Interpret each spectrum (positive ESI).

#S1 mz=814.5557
strong (>30%): 796.5314 673.5015 655.4931 184.0734
medium (5-30%): 811.9424 778.4995 637.4819 517.3917 [C32H53O5+] 341.3049 [C21H41O3+]
weak (<5%): 714.4659 676.4269 535.3970 [C32H55O6+]
Annotation: Best ion formula, uncertain: C44H81NO10P+. (p = 0.56). Elutes at 231 s.

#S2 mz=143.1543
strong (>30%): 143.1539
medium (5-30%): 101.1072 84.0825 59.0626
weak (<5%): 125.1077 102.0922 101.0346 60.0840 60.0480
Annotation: Best ion formula, uncertain: C8H19N2+. This spectrum alone may not be enough to confirm it. Elutes at 185 s.

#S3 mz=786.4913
strong (>30%): 786.4933 [C41H73NO11P+ (precursor)]
medium (5-30%): 768.4778 [C41H71NO10P+ (loss of H2O)] 645.4748 [C39H65O7+ (loss of C2H8NO4P)] 627.4615 184.0739
weak (<5%): 768.5413 768.5140 752.4774 727.4245 603.4567 [C37H64O4P+ (loss of C4H9NO7)] 396.3256 367.2848 [C22H39O4+] 315.1919 [C13H32O6P+] 313.2744 [C19H37O3+]
Annotation: Best ion formula, uncertain: C41H73NO11P+. (p = 0.80). Elutes at 233 s.

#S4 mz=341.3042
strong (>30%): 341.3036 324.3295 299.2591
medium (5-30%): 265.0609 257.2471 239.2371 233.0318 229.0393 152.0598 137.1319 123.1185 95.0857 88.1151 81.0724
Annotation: Neutral losses: C3H6 to 299.2591. By mass alone: 137.1319 C10H17+, 95.0857 C7H11+. Elutes at 240 s.

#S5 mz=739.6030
strong (>30%): 381.2974 [C21H42NaO4+]
medium (5-30%): 739.5989 [C42H84NaO8+ (precursor)] 184.0727
weak (<5%): 737.1635 722.4211 721.4586 680.4875 680.4629 624.5170 556.4701 413.2659 349.3322 348.3189 185.0749
Annotation: Likely the lipid MG 18:0 (C21H42O4, [2M+Na]+). Another ion of the same compound would help confirm this. (p = 0.85). Elutes at 220 s.

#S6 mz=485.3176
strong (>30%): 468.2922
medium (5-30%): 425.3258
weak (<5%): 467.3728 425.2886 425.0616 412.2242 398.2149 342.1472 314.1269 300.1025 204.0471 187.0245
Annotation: Ranked ion formulas (unconfirmed): C23H46N2NaO7+ (68% of fragment height). Neutral losses: NH3 to 468.2922. Elutes at 222 s.

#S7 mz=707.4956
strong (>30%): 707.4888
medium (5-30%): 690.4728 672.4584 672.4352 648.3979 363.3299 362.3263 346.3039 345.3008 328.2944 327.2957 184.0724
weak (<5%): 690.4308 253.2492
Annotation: Neutral losses: NH3 to 690.4728, H2O + NH3 to 672.4584. Elutes at 191 s.

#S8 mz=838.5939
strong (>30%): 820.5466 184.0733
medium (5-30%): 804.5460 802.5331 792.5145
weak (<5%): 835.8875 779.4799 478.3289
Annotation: Best ion formula, uncertain: C47H85NO9P+. Elutes at 259 s.

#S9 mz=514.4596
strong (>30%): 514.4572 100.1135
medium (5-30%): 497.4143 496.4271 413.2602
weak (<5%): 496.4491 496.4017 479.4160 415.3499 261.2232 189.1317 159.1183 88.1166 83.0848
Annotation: Neutral losses: H2O to 496.4491. By mass alone: 83.0848 C6H11+. Elutes at 258 s.

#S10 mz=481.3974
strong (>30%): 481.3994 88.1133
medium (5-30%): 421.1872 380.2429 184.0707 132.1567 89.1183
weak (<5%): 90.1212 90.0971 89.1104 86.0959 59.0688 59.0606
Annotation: By mass alone: 86.0959 C5H12N+, 59.0606 C2H7N2+. Elutes at 232 s.

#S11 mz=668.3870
strong (>30%): 668.3904 [C33H60NNaO9P+ (precursor)]
medium (5-30%): 625.3477 [C31H55NaO9P+ (loss of C2H5N)] 527.3667
weak (<5%): 650.3885 650.3615 609.3428 [C30H53NNaO8P+•] 608.2581 545.4049 545.3779 367.2715 324.2353 323.2250 310.2186 [C21H28NO+] 184.0667
Annotation: Best ion formula, uncertain: C33H60NNaO9P+. Another ion of the same compound would help confirm this. (p = 0.72). Elutes at 179 s.

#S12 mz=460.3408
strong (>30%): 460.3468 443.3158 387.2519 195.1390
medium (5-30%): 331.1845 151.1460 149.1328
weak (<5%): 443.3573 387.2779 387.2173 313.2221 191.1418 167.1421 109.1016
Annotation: Neutral losses: NH3 to 443.3158. By mass alone: 149.1328 C11H17+. Elutes at 178 s.

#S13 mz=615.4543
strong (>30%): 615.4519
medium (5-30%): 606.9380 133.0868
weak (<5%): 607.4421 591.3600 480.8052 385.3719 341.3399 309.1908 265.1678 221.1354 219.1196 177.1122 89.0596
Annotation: By mass alone: 133.0868 C6H13O3+, 89.0596 C4H9O2+. Elutes at 209 s.

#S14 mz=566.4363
strong (>30%): 369.3510 [C27H45+ (loss of C6H15NO6)]
medium (5-30%): 566.4384 [C33H60NO6+ (precursor)] 184.0730
weak (<5%): 287.2747 273.2526 259.2375 243.2087 233.2287 189.1644 175.1488 161.1313 149.1358 147.1188 135.1167
Annotation: Tentatively cholesteryl galactoside, CC(C)CCCC(C)C1CCC2C3CC=C4CC(OC5OC(CO)C(O)C(O)C5O)CCC4(C)C3CCC12C or a related isomer (C33H56O6, [M+NH4]+). Class: Steroids and steroid derivatives. (p = 0.64). Elutes at 245 s.
Ranked candidates for C33H56O6 [M+NH4]+: 0.64 cholesteryl galactoside, CC(C)CCCC(C)C1CCC2C3CC=C4CC(OC5OC(CO)C(O)C(O)C5O)CCC4(C)C3CCC12C | 0.36 none of these

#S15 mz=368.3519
strong (>30%): 351.3272 [C23H43O2+ (loss of NH3)] 350.3423 [C23H44NO+ (loss of H2O)]
medium (5-30%): 333.3303 88.1120 [C5H14N+] 69.0729
weak (<5%): 309.2640 303.3062 239.1578 217.1896 193.1938 169.1254 163.1536 102.1258 83.0877
Annotation: Ion C23H46NO2+, likely [M+H]+ of C23H45NO2; structure open. (p = 0.77). Elutes at 260 s.

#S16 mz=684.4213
strong (>30%): 543.4057 [C34H55O5+ (loss of C2H8NO4P)] 184.0738
medium (5-30%): 641.3378 625.3578 606.3711
weak (<5%): 666.4366 666.4010 501.3416 341.0172 281.0393 125.0003
Annotation: Best ion formula, uncertain: C36H63NO9P+. (p = 0.59). Elutes at 174 s.

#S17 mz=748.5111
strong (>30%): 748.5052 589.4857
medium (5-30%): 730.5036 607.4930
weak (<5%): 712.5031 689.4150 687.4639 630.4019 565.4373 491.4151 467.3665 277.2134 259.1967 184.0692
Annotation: Neutral losses: H2O to 730.5036, C2H8NO4P to 607.4930. Elutes at 221 s.

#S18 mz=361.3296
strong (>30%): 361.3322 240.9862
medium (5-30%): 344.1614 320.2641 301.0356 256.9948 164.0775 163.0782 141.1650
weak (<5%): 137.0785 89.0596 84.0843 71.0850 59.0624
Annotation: By mass alone: 89.0596 C4H9O2+, 71.0850 C5H11+. Elutes at 201 s.

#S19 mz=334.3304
strong (>30%): 317.3039 [C19H41O3+ (loss of NH3)]
medium (5-30%): 334.3295 [C19H44NO3+ (precursor)] 93.0557 [C3H9O3+] 75.0456 57.0366
weak (<5%): 299.2910 105.0708 85.1035 71.0870 57.0727
Annotation: A weak lead: MG O-16:0, C19H40O3, [M+NH4]+. (p = 0.68). Elutes at 199 s.

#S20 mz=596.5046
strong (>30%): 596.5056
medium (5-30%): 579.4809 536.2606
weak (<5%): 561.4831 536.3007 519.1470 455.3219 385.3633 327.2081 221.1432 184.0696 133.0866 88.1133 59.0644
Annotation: Neutral losses: NH3 to 579.4809. By mass alone: 133.0866 C6H13O3+. Elutes at 258 s.

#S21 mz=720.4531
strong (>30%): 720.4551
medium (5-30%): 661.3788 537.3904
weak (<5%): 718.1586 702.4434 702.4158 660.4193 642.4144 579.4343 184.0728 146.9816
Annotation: Best ion formula, uncertain: C38H68NNaO8P+. Elutes at 192 s.

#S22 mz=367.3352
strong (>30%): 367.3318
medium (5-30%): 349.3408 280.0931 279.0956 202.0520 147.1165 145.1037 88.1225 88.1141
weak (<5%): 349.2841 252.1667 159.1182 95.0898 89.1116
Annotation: By mass alone: 147.1165 C11H15+. Elutes at 219 s.

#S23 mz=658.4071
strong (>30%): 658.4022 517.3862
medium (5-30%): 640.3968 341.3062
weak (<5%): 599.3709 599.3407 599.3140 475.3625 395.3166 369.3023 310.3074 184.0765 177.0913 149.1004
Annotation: Ranked ion formulas (unconfirmed): C41H56NO6+ (82% of fragment height). If C41H56NO6+: peaks explained: 640.3968 C41H54NO5+, 599.3407 C38H47O6+, 517.3862 C39H49+, 341.3062 C21H41O3+. Neutral losses: H2O to 640.3968. Elutes at 189 s.

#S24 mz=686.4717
strong (>30%): 627.3565 503.3720 184.0722
medium (5-30%): 668.4283 668.3801 626.2968 545.4216 545.4091 527.3980 503.4060 [C30H56NaO4+ (loss of C5H14NO4P)] 469.2617 313.2742 [C19H37O3+]
weak (<5%): 627.4075 627.2979
Annotation: Best ion formula, uncertain: C35H70NNaO8P+. Class: Glycerophospholipids. (p = 0.73). Elutes at 187 s.

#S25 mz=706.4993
strong (>30%): 706.5005 [C37H73NO9P+ (precursor)]
medium (5-30%): 688.4396 184.0739
weak (<5%): 689.3083 689.2787 688.5026 648.4570 [C34H67NO8P+ (loss of C3H6O)] 646.2736 628.4097 [C34H61O8P+•] 565.4443 [C34H61O6+ (loss of C3H12NO3P)] 565.3950 413.2667 [C19H42O7P+] 135.0794 132.1436
Annotation: Ion C37H73NO9P+, likely [M+H]+ of C37H72NO9P; structure open. (p = 0.73). Elutes at 220 s.

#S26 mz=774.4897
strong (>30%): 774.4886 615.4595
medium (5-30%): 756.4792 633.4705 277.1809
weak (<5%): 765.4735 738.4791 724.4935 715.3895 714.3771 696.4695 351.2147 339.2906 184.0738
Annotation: Neutral losses: H2O to 756.4792, C2H8NO4P to 633.4705. Elutes at 171 s.

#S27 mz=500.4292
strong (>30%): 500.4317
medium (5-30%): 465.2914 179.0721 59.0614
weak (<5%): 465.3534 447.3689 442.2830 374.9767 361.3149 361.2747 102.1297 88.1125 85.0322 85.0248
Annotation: By mass alone: 88.1125 C5H14N+, 59.0614 C2H7N2+. Elutes at 206 s.

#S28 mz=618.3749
strong (>30%): 618.3785 [C31H57NO9P+ (precursor)] 477.3565 [C29H49O5+ (loss of C2H8NO4P)]
medium (5-30%): 341.3002
weak (<5%): 601.3784 600.3733 559.3569 557.1926 498.1513 395.3117 184.0744 137.0609 [C8H9O2+]
Annotation: Best ion formula, uncertain: C31H57NO9P+. Class: Glycerophospholipids. This scan alone may not settle the call. (p = 0.78). Elutes at 179 s.

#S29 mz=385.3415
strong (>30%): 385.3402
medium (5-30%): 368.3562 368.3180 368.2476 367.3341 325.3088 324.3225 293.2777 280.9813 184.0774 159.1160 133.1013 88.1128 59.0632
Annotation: Neutral losses: NH3 to 368.3180, H2O to 367.3341. By mass alone: 133.1013 C10H13+, 88.1128 C5H14N+. Elutes at 230 s.

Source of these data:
Organism or sample type: Mus musculus
This injection: enos background: +/+; material: kidney; health: control; genotype: db/m
Dataset: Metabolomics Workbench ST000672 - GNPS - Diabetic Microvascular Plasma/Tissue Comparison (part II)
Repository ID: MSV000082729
